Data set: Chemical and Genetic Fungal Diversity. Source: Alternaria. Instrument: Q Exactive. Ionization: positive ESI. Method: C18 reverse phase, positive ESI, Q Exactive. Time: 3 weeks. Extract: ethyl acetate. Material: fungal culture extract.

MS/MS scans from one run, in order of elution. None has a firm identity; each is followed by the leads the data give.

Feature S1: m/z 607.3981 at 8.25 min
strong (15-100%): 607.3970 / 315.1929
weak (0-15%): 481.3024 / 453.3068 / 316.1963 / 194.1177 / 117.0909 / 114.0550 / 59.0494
The ion is C36H56NaO6+. Likely class: Benzene and substituted derivatives. This scan alone may not settle the call.
Fragment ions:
m/z 59.0494 C3H7O+
m/z 315.1929 C18H28NaO3+
m/z 607.3970 C36H56NaO6+ precursor

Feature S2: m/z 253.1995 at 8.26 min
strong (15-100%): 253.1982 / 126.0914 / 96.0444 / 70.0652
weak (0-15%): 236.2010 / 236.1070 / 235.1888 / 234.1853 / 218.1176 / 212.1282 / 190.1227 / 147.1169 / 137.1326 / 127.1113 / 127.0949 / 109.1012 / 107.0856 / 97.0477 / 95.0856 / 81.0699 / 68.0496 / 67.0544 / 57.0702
The ion is C15H26NO2+. What was isolated is the M+1 isotope of that ion.

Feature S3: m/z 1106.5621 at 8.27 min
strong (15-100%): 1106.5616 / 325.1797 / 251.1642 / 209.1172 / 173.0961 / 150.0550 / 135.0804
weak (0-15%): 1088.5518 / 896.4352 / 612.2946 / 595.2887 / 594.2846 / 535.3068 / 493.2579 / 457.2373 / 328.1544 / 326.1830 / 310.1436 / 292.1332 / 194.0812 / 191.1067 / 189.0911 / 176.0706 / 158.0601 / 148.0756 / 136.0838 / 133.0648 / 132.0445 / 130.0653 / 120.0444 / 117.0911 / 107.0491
By mass alone: 135.0804 C9H11O+, 107.0491 C7H7O+. Formula: undetermined. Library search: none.
